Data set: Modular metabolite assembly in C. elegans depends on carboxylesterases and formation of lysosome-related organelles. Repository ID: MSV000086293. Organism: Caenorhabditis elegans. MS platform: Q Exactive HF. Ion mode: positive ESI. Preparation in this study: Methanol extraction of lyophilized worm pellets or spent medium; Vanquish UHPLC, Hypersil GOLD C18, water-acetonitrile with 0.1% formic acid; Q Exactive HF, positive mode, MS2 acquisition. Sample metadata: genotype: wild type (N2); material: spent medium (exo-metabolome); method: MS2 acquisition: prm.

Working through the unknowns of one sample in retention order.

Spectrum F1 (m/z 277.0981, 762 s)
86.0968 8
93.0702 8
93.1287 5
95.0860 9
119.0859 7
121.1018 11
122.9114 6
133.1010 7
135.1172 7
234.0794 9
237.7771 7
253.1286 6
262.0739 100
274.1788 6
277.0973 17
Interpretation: Fragments with one fitting formula: 135.1172 C10H15+, 133.1010 C10H13+, 121.1018 C9H13+, 119.0859 C9H11+, 95.0860 C7H11+, 93.0702 C7H9+, 86.0968 C5H12N+. Ranked ion formulas (unconfirmed): C17H13N2O2+ (67% of fragment height).

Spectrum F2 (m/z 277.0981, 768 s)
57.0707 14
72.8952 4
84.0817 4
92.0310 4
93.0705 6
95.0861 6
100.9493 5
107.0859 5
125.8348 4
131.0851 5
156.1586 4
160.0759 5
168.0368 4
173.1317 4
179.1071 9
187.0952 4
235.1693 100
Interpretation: Fragments with one fitting formula: 95.0861 C7H11+, 93.0705 C7H9+, 57.0707 C4H9+.

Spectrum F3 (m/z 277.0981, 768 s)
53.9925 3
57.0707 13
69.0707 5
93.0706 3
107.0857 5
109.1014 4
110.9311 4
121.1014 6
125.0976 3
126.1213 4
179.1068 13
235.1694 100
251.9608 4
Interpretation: Fragments with one fitting formula: 121.1014 C9H13+, 107.0857 C8H11+.

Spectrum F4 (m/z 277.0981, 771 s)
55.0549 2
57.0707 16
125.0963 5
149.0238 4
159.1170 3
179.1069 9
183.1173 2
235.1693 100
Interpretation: Fragments with one fitting formula: 125.0963 C8H13O+, 57.0707 C4H9+.

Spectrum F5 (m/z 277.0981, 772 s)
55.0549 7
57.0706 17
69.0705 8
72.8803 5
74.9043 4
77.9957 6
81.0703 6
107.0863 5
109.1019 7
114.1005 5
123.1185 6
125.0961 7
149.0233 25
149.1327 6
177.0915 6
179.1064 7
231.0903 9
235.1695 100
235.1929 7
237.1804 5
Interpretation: Fragments with one fitting formula: 149.1327 C11H17+, 125.0961 C8H13O+, 109.1019 C8H13+, 107.0863 C8H11+, 81.0703 C6H9+, 69.0705 C5H9+, 57.0706 C4H9+, 55.0549 C4H7+.

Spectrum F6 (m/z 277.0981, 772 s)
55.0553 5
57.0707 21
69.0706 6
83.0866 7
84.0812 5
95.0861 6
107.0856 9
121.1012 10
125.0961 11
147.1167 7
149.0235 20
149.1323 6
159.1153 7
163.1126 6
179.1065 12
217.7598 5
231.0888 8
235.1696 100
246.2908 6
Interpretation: Fragments with one fitting formula: 163.1126 C11H15O+, 149.1323 C11H17+, 147.1167 C11H15+, 125.0961 C8H13O+, 121.1012 C9H13+, 107.0856 C8H11+, 95.0861 C7H11+, 84.0812 C5H10N+, 69.0706 C5H9+.

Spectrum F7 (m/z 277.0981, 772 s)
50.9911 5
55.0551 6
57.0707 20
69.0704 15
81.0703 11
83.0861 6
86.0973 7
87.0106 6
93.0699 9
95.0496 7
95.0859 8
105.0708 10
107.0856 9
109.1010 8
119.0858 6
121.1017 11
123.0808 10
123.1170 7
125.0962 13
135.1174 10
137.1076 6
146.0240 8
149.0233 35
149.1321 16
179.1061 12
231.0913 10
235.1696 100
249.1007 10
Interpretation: Fragments with one fitting formula: 137.1076 C8H13N2+, 135.1174 C10H15+, 125.0962 C8H13O+, 123.1170 C9H15+, 123.0808 C8H11O+, 121.1017 C9H13+, 119.0858 C9H11+, 109.1010 C8H13+, 107.0856 C8H11+, 105.0708 C8H9+, 95.0859 C7H11+, 95.0496 C6H7O+, 93.0699 C7H9+, 86.0973 C5H12N+, 83.0861 C6H11+, 81.0703 C6H9+, 69.0704 C5H9+.

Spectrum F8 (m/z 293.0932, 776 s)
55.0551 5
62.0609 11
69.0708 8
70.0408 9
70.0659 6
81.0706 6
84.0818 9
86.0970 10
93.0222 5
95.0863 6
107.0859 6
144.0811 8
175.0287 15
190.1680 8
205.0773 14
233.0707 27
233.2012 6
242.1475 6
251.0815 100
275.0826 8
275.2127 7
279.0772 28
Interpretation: Likely formula C17H12N2O3 ([M+H]+, ion C17H13N2O3+). A better scan would help confirm this.
Structure candidates for C17H12N2O3 [M+H]+, most likely first: methyl 1-(furan-3-yl)-9H-pyrido[3,4-b]indole-3-carboxylate, COC(=O)c1cc2c([nH]c3ccccc32)c(-c2ccoc2)n1: 0.31; methyl 1-(furan-2-yl)-9H-pyrido[3,4-b]indole-3-carboxylate, COC(=O)c1cc2c([nH]c3ccccc32)c(-c2ccco2)n1: 0.17; none of these: 0.52
Assigned peaks: 205.0773 C14H9N2+ (loss of C3H4O3); 233.0707 C15H9N2O+ (loss of C2H4O2); 251.0815 C15H11N2O2+ (loss of C2H2O); 275.0826 C17H11N2O2+ (loss of H2O); 279.0772 C16H11N2O3+ (loss of CH2)

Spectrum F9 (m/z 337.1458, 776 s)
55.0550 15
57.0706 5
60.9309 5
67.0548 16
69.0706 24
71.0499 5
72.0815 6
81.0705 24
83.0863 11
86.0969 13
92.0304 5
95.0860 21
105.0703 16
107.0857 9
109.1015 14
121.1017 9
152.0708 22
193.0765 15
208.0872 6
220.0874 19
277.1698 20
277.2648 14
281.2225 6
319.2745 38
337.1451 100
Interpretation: Fragments with one fitting formula: 121.1017 C9H13+, 109.1015 C8H13+, 107.0857 C8H11+, 105.0703 C8H9+, 95.0860 C7H11+, 86.0969 C5H12N+, 83.0863 C6H11+, 81.0705 C6H9+, 72.0815 C4H10N+, 71.0499 C4H7O+, 69.0706 C5H9+, 67.0548 C5H7+, 57.0706 C4H9+, 55.0550 C4H7+.

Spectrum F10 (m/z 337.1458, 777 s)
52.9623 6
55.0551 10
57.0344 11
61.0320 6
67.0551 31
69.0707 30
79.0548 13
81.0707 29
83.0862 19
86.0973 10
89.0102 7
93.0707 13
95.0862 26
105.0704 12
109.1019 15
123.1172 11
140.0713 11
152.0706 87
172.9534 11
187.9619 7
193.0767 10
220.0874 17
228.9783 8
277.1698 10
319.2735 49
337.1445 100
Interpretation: Fragments with one fitting formula: 123.1172 C9H15+, 109.1019 C8H13+, 105.0704 C8H9+, 95.0862 C7H11+, 93.0707 C7H9+, 83.0862 C6H11+, 81.0707 C6H9+, 79.0548 C6H7+.

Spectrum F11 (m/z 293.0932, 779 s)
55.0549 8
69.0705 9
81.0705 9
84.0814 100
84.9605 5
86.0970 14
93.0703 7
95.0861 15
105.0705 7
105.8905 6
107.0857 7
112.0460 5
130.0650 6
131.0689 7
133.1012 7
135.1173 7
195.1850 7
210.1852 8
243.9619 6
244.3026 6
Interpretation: Tentative composition C17H13N2O3+. A better scan would help confirm this.

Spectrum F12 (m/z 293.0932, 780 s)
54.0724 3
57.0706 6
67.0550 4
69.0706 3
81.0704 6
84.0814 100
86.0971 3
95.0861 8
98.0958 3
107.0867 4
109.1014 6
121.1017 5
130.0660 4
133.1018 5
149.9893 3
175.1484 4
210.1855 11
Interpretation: Tentative composition C17H13N2O3+. A better scan would help confirm this.

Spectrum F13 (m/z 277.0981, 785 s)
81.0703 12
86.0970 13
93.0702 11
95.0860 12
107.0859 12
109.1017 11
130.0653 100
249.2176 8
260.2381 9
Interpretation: Fragments with one fitting formula: 130.0653 C9H8N+, 109.1017 C8H13+, 107.0859 C8H11+, 95.0860 C7H11+, 93.0702 C7H9+, 86.0970 C5H12N+, 81.0703 C6H9+. Ranked ion formulas (unconfirmed): C17H13N2O2+ (84% of fragment height).

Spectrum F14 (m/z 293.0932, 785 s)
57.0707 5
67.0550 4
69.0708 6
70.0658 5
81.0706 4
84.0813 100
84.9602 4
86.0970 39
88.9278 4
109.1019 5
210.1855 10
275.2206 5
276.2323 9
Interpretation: Tentative composition C17H13N2O3+. A better scan would help confirm this.

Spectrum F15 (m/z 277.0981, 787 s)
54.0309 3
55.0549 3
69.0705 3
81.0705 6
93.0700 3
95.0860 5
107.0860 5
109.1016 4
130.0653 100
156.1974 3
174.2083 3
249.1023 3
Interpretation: Fragments with one fitting formula: 130.0653 C9H8N+, 81.0705 C6H9+. Ranked ion formulas (unconfirmed): C17H13N2O2+ (84% of fragment height).

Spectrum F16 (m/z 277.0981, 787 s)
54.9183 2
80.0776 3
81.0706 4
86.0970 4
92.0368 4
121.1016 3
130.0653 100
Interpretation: Fragments with one fitting formula: 130.0653 C9H8N+. Ranked ion formulas (unconfirmed): C17H13N2O2+ (85% of fragment height).
